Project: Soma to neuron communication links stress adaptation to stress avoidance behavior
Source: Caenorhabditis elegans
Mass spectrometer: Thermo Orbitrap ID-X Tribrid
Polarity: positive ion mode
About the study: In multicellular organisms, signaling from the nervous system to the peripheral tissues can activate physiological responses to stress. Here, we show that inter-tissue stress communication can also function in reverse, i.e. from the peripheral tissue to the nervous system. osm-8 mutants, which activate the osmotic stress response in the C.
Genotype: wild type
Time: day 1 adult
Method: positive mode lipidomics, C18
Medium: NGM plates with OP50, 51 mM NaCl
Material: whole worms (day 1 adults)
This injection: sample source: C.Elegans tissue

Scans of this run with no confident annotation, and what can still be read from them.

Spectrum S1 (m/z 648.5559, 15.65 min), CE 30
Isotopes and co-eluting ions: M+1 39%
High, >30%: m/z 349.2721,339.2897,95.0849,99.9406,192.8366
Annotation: Best ion formula, uncertain: C40H74NO5+.
Peaks: m/z 95.0849 C7H11+ | m/z 339.2897 C21H39O3+ | m/z 349.2721 C22H37O3+

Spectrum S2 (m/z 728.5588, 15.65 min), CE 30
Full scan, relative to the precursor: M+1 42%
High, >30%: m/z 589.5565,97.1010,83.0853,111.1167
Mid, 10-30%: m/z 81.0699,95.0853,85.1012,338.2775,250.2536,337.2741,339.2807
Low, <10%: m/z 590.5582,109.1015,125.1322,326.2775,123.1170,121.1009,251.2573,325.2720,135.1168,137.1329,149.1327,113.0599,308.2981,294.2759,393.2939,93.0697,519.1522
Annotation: Best ion formula, uncertain: C41H79NO7P+.
Peaks: m/z 81.0699 C6H9+ | m/z 83.0853 C6H11+ | m/z 85.1012 C6H13+ | m/z 95.0853 C7H11+ | m/z 97.1010 C7H13+ | m/z 109.1015 C8H13+ | m/z 111.1167 C8H15+ | m/z 113.0599 C6H9O2+ | m/z 121.1009 C9H13+ | m/z 123.1170 C9H15+ | m/z 125.1322 C9H17+ | m/z 135.1168 C10H15+ | m/z 137.1329 C10H17+ | m/z 149.1327 C11H17+

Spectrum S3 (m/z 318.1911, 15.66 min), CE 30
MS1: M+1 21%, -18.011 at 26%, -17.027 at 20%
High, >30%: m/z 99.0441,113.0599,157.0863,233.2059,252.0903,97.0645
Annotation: Likely formula C15H24O6 ([M+NH4]+, ion C15H28NO6+). This scan alone may not settle the call.
Peaks: m/z 97.0645 C6H9O+ | m/z 99.0441 C5H7O2+ | m/z 113.0599 C6H9O2+ | m/z 157.0863 C8H13O3+

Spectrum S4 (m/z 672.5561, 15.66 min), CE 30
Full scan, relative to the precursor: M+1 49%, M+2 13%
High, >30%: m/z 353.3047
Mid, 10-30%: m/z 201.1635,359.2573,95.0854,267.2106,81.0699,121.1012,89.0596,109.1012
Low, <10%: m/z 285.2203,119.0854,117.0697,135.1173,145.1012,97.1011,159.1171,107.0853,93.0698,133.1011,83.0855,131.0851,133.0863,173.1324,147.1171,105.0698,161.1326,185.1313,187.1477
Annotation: Best ion formula, uncertain: C42H74NO5+.
Peaks: m/z 81.0699 C6H9+ | m/z 83.0855 C6H11+ | m/z 93.0698 C7H9+ | m/z 95.0854 C7H11+ | m/z 97.1011 C7H13+ | m/z 105.0698 C8H9+ | m/z 107.0853 C8H11+ | m/z 109.1012 C8H13+ | m/z 117.0697 C9H9+ | m/z 119.0854 C9H11+ | m/z 121.1012 C9H13+ | m/z 131.0851 C10H11+ | m/z 133.1011 C10H13+ | m/z 135.1173 C10H15+ | m/z 145.1012 C11H13+ | m/z 147.1171 C11H15+ | m/z 159.1171 C12H15+ | m/z 161.1326 C12H17+ | m/z 173.1324 C13H17+ | m/z 185.1313 C14H17+ | m/z 187.1477 C14H19+ | m/z 201.1635 C15H21+ | m/z 267.2106 C20H27+ | m/z 285.2203 C20H29O+ | m/z 353.3047 C22H41O3+ | m/z 359.2573 C23H35O3+

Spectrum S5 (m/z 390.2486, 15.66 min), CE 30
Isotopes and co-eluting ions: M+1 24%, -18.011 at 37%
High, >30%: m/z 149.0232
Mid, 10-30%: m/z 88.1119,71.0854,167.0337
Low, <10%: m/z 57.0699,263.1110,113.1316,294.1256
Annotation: Best ion formula, uncertain: C19H36NO7+. This ion alone may not settle the call.
Peaks: m/z 57.0699 C4H9+ | m/z 71.0854 C5H11+ | m/z 88.1119 C5H14N+ | m/z 113.1316 C8H17+ | m/z 149.0232 C8H5O3+ | m/z 167.0337 C8H7O4+ | m/z 263.1110 C11H19O7+

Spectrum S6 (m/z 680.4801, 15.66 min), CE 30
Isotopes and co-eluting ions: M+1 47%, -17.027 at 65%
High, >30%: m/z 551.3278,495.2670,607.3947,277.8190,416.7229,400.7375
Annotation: Best ion formula, uncertain: C42H67NO4P+. This scan alone may not settle the call.

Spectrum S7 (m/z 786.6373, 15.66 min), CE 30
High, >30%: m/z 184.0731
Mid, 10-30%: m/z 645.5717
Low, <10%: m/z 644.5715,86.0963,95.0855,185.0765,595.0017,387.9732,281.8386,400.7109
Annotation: Likely formula C45H88NO7P ([M+H]+, ion C45H89NO7P+). The spectrum may be mixed.
Peaks: m/z 184.0731 C5H15NO4P+ | m/z 644.5715 C38H79NO4P+

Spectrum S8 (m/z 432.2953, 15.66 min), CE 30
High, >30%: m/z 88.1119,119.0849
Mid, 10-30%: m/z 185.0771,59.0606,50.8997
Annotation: Best ion formula, uncertain: C22H42NO7+. This scan alone may not settle the call. The spectrum may be mixed.
Peaks: m/z 88.1119 C5H14N+ | m/z 119.0849 C9H11+

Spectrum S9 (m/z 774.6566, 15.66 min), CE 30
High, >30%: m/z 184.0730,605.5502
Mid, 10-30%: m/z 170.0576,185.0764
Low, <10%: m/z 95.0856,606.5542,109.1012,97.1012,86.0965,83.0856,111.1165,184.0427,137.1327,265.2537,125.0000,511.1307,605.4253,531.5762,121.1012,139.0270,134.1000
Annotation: Likely the lipid SM 39:1;O2 (C44H89N2O6P, [M+H]+). The selected precursor is its M+1 isotope peak. The spectrum may be mixed.

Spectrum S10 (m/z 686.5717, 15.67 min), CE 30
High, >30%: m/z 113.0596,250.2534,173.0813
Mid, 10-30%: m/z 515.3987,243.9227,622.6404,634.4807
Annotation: Best ion formula, uncertain: C43H76NO5+. This scan alone may not settle the call. The spectrum may be mixed.
Peaks: m/z 113.0596 C6H9O2+ | m/z 173.0813 C8H13O4+ | m/z 250.2534 C17H32N+

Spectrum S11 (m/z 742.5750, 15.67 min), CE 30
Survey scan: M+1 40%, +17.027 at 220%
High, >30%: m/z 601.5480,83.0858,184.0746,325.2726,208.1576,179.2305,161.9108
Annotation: Best ion formula, uncertain: C42H81NO7P+. This scan alone may not settle the call.
Peaks: m/z 83.0858 C6H11+ | m/z 184.0746 C12H10NO+ | m/z 325.2726 C20H37O3+

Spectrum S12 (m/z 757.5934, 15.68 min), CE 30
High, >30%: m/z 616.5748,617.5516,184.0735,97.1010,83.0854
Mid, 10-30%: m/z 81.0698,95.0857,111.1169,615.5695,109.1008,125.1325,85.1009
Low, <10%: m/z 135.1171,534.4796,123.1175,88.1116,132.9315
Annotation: Best ion formula, uncertain: C43H83NO7P+. The selected precursor is its M+1 isotope peak.

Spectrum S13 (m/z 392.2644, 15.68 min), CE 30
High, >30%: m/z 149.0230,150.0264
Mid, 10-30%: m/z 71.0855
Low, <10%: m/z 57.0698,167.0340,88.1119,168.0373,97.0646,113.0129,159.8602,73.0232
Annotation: Best ion formula, uncertain: C19H38NO7+. This ion alone may not settle the call. The spectrum may be mixed.
Peaks: m/z 57.0698 C4H9+ | m/z 71.0855 C5H11+ | m/z 88.1119 C5H14N+ | m/z 97.0646 C6H9O+ | m/z 149.0230 C8H5O3+ | m/z 167.0340 C8H7O4+

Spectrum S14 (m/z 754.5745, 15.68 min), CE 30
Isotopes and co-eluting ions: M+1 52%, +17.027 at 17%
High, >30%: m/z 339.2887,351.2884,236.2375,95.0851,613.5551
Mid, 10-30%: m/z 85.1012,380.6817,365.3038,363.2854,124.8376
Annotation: Likely the lipid PE O-38:4 (C43H80NO7P, [M+H]+).
Peaks: m/z 85.1012 C6H13+ | m/z 95.0851 C7H11+ | m/z 236.2375 C16H30N+ | m/z 339.2887 C21H39O3+ | m/z 351.2884 C22H39O3+ | m/z 365.3038 C23H41O3+ | m/z 613.5551 C41H73O3+

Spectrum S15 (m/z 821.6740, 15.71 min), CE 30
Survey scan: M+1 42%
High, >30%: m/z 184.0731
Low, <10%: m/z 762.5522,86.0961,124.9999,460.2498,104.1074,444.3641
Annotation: Likely formula C45H93N2O8P ([M+H]+, ion C45H94N2O8P+). Likely class: Glycerophospholipids.
Peaks: m/z 184.0731 C5H15NO4P+
